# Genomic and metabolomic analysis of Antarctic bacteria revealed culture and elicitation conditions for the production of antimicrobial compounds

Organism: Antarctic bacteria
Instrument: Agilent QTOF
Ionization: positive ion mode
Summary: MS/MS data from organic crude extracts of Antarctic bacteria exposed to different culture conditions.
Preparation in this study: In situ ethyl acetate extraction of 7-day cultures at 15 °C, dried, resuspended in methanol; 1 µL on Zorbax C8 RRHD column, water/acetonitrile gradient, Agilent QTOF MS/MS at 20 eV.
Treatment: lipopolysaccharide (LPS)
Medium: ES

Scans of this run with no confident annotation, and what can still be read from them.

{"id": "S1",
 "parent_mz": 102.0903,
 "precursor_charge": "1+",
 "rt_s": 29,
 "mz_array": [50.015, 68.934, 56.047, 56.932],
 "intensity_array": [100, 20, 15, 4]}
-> Ranked ion formulas (unconfirmed): C5H12NO+ (45% of fragment height).

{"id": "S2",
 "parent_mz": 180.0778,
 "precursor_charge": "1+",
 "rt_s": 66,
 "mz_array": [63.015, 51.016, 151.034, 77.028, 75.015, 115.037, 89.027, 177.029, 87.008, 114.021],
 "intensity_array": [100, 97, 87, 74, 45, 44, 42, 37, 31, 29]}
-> Unknown.

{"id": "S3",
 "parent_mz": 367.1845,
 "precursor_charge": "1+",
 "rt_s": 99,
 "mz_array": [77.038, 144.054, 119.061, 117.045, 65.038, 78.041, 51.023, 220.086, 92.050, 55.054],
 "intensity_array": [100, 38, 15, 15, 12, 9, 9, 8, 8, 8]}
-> Fragments with one fitting formula: 55.054 C4H7+. Ranked ion formulas (unconfirmed): C18H27N2O6+ (90% of fragment height).

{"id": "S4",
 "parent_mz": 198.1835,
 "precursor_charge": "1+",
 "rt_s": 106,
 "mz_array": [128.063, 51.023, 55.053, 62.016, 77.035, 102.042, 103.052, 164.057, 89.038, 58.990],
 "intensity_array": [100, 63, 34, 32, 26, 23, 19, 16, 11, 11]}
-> Fragments with one fitting formula: 55.053 C4H7+.

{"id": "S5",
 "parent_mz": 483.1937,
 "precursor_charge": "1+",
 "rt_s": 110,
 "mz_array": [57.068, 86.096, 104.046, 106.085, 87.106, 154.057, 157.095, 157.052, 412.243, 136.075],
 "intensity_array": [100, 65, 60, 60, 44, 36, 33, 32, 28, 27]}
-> Fragments with one fitting formula: 106.085 C4H12NO2+, 86.096 C5H12N+. Possible markers: 86.096 (leucine or isoleucine immonium).
